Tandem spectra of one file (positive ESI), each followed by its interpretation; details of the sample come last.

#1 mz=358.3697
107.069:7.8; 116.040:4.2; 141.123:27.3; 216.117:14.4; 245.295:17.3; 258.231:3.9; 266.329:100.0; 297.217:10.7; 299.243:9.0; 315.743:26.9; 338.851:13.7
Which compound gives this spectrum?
Best ion formula, uncertain: C22H48NO2+. Much of the strong signal is not assigned to this ion. Retention 25.6 min.

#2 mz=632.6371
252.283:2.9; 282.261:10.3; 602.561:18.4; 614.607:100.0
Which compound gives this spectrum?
Best ion formula, uncertain: C42H82NO2+. This scan alone may not settle the call. Much of the strong signal is not assigned to this ion. Retention 25.6 min.

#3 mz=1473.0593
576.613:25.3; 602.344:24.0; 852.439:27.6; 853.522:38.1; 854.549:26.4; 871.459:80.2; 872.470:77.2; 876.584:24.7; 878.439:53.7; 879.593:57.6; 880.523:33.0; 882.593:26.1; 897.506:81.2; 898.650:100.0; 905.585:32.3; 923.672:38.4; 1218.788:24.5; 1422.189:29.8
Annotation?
Best ion formula, uncertain: C81H152NO17P2+. Much of the strong signal is not assigned to this ion. Retention 25.6 min.

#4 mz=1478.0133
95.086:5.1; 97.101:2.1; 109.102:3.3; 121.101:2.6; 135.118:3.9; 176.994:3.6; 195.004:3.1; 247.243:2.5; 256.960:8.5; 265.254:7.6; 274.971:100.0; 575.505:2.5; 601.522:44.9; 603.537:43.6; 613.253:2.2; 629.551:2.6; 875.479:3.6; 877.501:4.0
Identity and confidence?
Tentatively the lipid CL 72:5 (C81H148O17P2, [M+Na]+). Retention 25.6 min.

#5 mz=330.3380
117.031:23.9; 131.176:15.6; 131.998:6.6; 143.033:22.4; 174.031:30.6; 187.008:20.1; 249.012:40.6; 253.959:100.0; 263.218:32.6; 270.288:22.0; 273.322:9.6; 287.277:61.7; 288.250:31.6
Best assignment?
Best ion formula, uncertain: C20H44NO2+. Much of the strong signal is not assigned to this ion. Retention 25.7 min.

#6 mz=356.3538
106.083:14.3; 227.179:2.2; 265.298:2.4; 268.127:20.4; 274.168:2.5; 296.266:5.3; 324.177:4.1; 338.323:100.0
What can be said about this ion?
Best ion formula, uncertain: C22H46NO2+. Much of the strong signal is not assigned to this ion. Retention 25.7 min.

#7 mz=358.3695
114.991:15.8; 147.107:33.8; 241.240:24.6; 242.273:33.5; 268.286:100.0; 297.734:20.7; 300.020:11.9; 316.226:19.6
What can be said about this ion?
Best ion formula, uncertain: C22H48NO2+. Much of the strong signal is not assigned to this ion. Retention 25.7 min.

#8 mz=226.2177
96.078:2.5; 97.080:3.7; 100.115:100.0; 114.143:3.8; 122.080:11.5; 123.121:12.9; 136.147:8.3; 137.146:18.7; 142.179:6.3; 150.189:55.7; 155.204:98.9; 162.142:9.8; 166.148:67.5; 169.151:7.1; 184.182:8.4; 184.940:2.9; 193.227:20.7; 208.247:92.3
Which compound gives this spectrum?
Best ion formula, uncertain: C14H28NO+. This scan alone may not settle the call. Much of the strong signal is not assigned to this ion. Retention 25.9 min.

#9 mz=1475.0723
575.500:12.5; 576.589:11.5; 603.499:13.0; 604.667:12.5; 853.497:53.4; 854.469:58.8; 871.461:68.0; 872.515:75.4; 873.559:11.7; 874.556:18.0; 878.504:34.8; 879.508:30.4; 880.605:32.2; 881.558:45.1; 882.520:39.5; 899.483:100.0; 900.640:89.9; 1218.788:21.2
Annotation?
Best ion formula, uncertain: C81H154NO17P2+. This scan alone may not settle the call. Much of the strong signal is not assigned to this ion. Retention 25.9 min.

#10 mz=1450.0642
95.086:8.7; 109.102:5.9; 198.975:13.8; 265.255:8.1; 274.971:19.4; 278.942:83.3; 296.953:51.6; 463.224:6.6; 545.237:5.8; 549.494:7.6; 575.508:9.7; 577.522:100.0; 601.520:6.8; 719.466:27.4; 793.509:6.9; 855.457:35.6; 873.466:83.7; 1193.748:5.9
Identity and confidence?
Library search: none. Formula: undetermined. Low-mass fragments fit 109.102 C8H13+, 95.086 C7H11+. Retention 25.9 min.

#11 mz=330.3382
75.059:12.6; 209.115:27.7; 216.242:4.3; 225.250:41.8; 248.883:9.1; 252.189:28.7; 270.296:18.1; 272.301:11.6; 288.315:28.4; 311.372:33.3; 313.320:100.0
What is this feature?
Best ion formula, uncertain: C20H44NO2+. Much of the strong signal is not assigned to this ion. Retention 26.0 min.

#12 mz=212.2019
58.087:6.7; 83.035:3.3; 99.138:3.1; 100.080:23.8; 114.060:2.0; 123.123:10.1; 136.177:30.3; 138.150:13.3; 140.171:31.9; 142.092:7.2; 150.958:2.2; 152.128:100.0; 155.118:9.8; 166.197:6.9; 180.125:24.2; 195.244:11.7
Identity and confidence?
Best ion formula, uncertain: C13H26NO+. Much of the strong signal is not assigned to this ion. Retention 26.0 min.

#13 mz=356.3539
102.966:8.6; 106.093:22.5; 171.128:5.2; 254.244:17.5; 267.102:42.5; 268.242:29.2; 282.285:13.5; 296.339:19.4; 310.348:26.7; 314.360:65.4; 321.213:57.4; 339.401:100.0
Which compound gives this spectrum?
Best ion formula, uncertain: C22H46NO2+. Retention 26.0 min.

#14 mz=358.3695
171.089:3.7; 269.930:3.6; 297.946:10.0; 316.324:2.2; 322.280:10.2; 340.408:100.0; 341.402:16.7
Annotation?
Best ion formula, uncertain: C22H48NO2+. Much of the strong signal is not assigned to this ion. Retention 26.0 min.

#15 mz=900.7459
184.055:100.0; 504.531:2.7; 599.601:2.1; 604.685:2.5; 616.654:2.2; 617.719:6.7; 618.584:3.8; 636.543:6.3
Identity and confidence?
Best ion formula, uncertain: C52H103NO8P+. This scan alone may not settle the call. Much of the strong signal is not assigned to this ion. Retention 26.0 min.

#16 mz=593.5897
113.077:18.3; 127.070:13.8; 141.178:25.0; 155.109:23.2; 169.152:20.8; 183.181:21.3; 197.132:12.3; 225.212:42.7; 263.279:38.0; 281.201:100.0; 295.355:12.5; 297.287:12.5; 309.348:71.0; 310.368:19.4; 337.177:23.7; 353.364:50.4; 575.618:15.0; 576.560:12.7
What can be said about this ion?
Best ion formula, uncertain: C39H77O3+. This ion alone may not settle the call. Much of the strong signal is not assigned to this ion. Retention 26.0 min.

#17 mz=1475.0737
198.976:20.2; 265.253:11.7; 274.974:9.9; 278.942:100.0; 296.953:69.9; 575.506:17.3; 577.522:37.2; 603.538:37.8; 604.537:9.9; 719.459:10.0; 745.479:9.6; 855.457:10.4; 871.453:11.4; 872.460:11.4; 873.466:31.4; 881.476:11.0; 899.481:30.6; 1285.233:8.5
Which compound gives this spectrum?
Best ion formula, uncertain: C81H154NO17P2+. This scan alone may not settle the call. Much of the strong signal is not assigned to this ion. Retention 26.1 min.

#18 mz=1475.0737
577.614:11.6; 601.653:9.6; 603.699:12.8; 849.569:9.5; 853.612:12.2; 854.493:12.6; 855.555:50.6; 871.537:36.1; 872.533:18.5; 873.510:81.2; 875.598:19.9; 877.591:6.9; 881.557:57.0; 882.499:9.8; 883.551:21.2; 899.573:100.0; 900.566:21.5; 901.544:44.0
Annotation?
Best ion formula, uncertain: C81H154NO17P2+. This scan alone may not settle the call. Much of the strong signal is not assigned to this ion. Retention 26.1 min.

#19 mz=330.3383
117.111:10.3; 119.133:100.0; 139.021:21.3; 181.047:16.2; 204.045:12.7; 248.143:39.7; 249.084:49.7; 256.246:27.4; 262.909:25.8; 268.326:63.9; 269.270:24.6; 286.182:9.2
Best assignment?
Best ion formula, uncertain: C20H44NO2+. Much of the strong signal is not assigned to this ion. Retention 26.1 min.

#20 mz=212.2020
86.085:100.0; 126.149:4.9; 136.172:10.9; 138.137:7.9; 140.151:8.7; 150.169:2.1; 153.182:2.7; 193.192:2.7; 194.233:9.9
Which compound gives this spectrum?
Best ion formula, uncertain: C13H26NO+. Much of the strong signal is not assigned to this ion. Retention 26.1 min.

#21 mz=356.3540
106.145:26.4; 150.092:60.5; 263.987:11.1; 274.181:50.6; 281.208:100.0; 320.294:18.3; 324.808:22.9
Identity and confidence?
Best ion formula, uncertain: C22H46NO2+. Retention 26.2 min.

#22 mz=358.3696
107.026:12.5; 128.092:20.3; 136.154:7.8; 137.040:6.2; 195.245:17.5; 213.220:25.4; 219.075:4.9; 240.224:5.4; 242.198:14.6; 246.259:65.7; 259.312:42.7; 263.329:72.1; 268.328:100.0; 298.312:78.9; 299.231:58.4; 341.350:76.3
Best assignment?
The ion is C22H48NO2+. Retention 26.2 min.

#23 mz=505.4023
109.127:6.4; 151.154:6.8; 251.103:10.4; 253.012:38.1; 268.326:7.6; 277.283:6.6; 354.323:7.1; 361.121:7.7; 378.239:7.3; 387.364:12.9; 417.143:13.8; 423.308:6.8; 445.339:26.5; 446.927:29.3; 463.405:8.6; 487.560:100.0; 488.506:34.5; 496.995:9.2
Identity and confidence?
Best ion formula, uncertain: C30H53N2O4+. This scan alone may not settle the call. Much of the strong signal is not assigned to this ion. Retention 26.2 min.

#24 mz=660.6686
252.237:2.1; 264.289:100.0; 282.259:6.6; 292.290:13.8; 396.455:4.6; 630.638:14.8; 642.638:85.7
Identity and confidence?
Best ion formula, uncertain: C44H86NO2+. This scan alone may not settle the call. Much of the strong signal is not assigned to this ion. Retention 26.2 min.

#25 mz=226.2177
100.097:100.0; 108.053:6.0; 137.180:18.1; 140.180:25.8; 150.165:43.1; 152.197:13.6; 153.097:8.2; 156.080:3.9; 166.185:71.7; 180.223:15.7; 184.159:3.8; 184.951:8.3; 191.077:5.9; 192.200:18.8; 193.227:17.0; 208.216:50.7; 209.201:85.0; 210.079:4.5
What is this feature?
Best ion formula, uncertain: C14H28NO+. This scan alone may not settle the call. Much of the strong signal is not assigned to this ion. Retention 26.2 min.

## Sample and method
Species: Homo sapiens
Acquired on: LTQ Orbitrap Velos
Preparation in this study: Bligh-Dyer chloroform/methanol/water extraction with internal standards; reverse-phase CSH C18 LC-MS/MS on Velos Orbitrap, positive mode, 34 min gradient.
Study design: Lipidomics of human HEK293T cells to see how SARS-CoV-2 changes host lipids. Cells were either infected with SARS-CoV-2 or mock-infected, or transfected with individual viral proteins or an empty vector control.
Run details: material: cells; treatment: viral protein NSP6 plasmid; time: 48 h; strain: HEK293T
Data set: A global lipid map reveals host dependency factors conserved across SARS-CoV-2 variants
